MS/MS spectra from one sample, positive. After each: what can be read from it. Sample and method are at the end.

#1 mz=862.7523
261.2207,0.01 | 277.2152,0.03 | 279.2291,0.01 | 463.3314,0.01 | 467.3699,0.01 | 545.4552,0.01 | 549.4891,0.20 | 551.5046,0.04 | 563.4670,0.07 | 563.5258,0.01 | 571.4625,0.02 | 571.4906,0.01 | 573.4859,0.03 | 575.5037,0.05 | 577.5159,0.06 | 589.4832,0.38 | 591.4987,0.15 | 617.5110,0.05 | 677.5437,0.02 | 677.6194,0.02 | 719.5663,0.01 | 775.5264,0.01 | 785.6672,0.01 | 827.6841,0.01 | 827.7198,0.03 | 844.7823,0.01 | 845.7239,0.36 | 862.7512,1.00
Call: C53H100NO7+; most likely C53H96O7 as [M+NH4]+. No structure assigned. Class: Glycerolipids. Confidence 0.96. RT = 564 s.
Peaks:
- 277.2152 = C18H29O2+
- 549.4891 = C35H65O4+
- 551.5046 = C35H67O4+
- 563.4670 = C35H63O5+
- 573.4859 = C37H65O4+
- 575.5037 = C37H67O4+
- 577.5159 = C37H69O4+
- 589.4832 = C37H65O5+
- 591.4987 = C37H67O5+
- 617.5110 = C39H69O5+
- 845.7239 = C53H97O7+ (loss of NH3)
- 862.7512 = precursor

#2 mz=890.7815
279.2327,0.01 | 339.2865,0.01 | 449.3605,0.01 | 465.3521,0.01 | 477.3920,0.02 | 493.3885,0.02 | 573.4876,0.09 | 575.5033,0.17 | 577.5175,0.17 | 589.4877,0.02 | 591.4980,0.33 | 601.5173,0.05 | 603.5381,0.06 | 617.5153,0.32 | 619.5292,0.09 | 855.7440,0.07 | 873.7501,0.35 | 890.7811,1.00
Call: Ion formula probably C55H104NO7+. RT = 575 s.
Peaks:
- 477.3920 = C30H53O4+
- 493.3885 = C30H53O5+
- 573.4876 = C37H65O4+
- 575.5033 = C37H67O4+
- 577.5175 = C37H69O4+
- 591.4980 = C37H67O5+
- 601.5173 = C39H69O4+
- 603.5381 = C39H71O4+
- 617.5153 = C39H69O5+
- 619.5292 = C39H71O5+
- 855.7440 = C55H99O6+ (loss of H2O + NH3)
- 873.7501 = C55H101O7+ (loss of NH3)
- 890.7811 = precursor

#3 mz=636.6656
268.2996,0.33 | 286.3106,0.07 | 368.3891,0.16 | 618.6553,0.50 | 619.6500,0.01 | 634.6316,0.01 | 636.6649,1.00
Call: Tentatively N-[(2S,3R)-3-hydroxyoctadecan-2-yl]tetracosanamide, CCCCCCCCCCCCCCCCCCCCCCCC(=O)NC(C)C(O)CCCCCCCCCCCCCCC or a related isomer (C42H85NO2, [M+H]+). Confidence 0.53. RT = 558 s.
Candidates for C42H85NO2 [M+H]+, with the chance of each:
- N-[(2S,3R)-3-hydroxyoctadecan-2-yl]tetracosanamide, CCCCCCCCCCCCCCCCCCCCCCCC(=O)NC(C)C(O)CCCCCCCCCCCCCCC, p=53%
- N-(1-hydroxyoctadecan-2-yl)tetracosanamide, CCCCCCCCCCCCCCCCCCCCCCCC(=O)NC(CO)CCCCCCCCCCCCCCCC, p=5%
- not listed, p=42%
Peaks:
- 268.2996 = C18H38N+
- 286.3106 = C18H40NO+
- 368.3891 = C24H50NO+
- 618.6553 = C42H84NO+ (loss of H2O)
- 636.6649 = precursor

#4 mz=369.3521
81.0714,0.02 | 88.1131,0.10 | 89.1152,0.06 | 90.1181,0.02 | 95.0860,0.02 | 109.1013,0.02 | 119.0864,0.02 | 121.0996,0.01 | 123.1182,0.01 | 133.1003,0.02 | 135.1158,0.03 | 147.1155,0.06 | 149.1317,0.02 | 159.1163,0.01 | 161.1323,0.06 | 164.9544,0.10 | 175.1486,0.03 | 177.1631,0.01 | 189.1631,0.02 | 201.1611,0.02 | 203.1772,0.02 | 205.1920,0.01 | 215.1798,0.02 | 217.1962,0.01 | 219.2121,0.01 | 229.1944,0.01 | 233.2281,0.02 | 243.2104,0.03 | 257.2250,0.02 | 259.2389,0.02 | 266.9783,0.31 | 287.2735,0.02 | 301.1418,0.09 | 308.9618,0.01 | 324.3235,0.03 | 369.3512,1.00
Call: Ion formula C27H45+; adduct and structure open. Possibly formed in the source. RT = 580 s

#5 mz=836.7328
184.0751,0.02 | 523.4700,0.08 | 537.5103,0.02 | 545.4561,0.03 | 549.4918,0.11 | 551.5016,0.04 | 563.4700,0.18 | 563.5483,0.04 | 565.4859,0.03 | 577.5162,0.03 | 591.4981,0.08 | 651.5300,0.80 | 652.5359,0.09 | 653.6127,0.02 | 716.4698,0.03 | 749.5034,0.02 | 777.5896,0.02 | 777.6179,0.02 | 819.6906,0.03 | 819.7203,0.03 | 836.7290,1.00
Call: Ion formula C51H98NO7+; adduct and structure open. A better scan would help confirm this. RT = 560 s

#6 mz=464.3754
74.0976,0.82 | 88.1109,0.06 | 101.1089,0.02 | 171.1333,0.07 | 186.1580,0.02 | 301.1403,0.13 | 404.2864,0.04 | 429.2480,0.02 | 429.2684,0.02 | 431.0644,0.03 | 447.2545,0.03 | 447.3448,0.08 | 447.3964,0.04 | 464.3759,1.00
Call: Ion formula probably C28H50NO4+. Confidence 0.76. RT = 548 s.
Peaks:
- 74.0976 = C4H12N+
- 88.1109 = C5H14N+
- 447.3448 = C28H47O4+ (loss of NH3)
- 464.3759 = precursor

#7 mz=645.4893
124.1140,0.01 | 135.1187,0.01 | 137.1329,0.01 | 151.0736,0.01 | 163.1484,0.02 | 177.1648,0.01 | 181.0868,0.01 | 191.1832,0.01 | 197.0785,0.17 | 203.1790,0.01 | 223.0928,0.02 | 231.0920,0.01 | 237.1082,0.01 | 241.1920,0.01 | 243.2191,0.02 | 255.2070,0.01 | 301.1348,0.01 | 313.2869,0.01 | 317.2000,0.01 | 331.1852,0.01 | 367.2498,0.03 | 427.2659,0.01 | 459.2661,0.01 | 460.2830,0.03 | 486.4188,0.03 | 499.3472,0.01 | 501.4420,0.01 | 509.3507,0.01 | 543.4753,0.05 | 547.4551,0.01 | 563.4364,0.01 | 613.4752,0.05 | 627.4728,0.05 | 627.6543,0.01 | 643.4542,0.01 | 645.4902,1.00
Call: Fragments with one fitting formula: 163.1484 C12H19+, 137.1329 C10H17+. RT = 570 s

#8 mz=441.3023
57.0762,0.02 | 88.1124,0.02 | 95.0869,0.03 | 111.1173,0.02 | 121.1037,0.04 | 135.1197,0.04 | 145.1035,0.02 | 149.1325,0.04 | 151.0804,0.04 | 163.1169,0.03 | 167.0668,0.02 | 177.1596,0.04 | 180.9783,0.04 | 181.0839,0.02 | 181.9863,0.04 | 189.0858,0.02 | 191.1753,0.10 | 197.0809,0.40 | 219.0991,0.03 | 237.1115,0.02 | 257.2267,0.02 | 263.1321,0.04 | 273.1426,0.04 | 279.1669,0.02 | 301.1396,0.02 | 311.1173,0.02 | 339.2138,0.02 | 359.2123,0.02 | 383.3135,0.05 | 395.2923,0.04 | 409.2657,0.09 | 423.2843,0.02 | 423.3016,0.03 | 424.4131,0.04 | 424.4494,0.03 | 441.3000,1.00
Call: Fragments with one fitting formula: 149.1325 C11H17+, 88.1124 C5H14N+. RT = 568 s

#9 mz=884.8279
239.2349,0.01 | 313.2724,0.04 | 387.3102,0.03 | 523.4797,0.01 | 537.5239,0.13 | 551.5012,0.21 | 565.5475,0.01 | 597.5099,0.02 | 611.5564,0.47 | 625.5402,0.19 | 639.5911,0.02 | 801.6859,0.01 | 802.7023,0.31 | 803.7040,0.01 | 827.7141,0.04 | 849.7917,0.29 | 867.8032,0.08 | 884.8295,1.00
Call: Mass differences fit NH3 to 867.8032, H2O + NH3 to 849.7917. RT = 618 s

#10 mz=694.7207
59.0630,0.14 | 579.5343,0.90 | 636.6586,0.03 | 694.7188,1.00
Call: Likely inorganic or metal-containing ion. Confidence 0.80. RT = 559 s

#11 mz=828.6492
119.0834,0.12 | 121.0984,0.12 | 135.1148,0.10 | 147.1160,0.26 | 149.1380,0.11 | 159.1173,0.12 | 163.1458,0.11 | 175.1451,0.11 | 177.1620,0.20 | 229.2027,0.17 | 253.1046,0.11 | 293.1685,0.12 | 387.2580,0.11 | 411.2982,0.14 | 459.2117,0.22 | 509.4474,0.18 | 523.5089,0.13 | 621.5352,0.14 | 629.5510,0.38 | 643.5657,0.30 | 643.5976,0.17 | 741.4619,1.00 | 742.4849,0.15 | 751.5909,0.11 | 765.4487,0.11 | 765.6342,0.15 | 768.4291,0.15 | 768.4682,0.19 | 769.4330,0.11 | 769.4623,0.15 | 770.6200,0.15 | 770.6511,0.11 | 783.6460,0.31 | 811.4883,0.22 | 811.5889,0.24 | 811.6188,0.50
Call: Ion formula probably C47H91NO8P+. RT = 564 s

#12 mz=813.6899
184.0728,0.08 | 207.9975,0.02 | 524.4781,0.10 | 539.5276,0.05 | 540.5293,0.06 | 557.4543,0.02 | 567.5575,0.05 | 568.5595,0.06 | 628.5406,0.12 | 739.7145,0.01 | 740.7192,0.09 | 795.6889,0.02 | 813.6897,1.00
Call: Tentatively the lipid SM 42:2;O2 (C47H93N2O6P, [M+H]+). A better scan would help confirm this. Confidence 0.67. RT = 615 s.
Peaks:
- 184.0728 = C5H15NO4P+
- 628.5406 = C37H75NO4P+ (loss of C10H19NO2)
- 813.6897 = precursor

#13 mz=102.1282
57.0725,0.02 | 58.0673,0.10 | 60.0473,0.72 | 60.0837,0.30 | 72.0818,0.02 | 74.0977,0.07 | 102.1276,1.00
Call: Ion formula probably C6H16N+. Much of the strong signal is not assigned to this ion. RT = 594 s

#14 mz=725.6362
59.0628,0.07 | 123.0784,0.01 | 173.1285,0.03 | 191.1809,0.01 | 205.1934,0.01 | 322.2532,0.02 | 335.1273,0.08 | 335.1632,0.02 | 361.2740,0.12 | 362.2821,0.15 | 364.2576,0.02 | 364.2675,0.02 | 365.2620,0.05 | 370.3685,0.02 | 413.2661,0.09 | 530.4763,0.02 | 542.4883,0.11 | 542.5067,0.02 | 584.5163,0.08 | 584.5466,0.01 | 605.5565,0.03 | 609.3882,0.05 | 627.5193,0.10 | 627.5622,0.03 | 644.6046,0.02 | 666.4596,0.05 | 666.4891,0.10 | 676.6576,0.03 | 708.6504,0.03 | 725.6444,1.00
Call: Ion formula probably C43H85N2O6+. This ion alone may not settle the call. RT = 547 s

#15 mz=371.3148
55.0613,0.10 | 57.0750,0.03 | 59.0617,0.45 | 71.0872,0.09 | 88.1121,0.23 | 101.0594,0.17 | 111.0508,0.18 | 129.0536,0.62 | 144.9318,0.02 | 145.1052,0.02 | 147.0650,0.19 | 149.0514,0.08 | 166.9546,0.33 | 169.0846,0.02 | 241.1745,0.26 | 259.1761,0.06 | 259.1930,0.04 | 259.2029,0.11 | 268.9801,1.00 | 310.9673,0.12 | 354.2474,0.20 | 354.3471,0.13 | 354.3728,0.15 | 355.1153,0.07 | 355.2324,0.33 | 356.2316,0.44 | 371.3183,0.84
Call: Ion formula probably C22H43O4+. A better scan would help confirm this. RT = 599 s

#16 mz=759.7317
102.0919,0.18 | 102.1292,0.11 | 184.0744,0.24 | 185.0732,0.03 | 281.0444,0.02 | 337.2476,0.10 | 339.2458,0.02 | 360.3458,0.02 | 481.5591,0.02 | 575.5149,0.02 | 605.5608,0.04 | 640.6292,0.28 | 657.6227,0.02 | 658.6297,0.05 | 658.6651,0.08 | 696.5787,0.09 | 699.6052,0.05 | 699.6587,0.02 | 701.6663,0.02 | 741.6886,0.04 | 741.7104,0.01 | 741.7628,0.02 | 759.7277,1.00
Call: Fragments with one fitting formula: 102.0919 C5H12NO+. Ranked ion formulas (unconfirmed): C49H95N2O3+ (64% of fragment height). RT = 554 s

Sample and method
Organism: Mus musculus
Sample: material: macrophages; method: QTOF positive mode; treatment: BSA (control); genotype: wild type
Study: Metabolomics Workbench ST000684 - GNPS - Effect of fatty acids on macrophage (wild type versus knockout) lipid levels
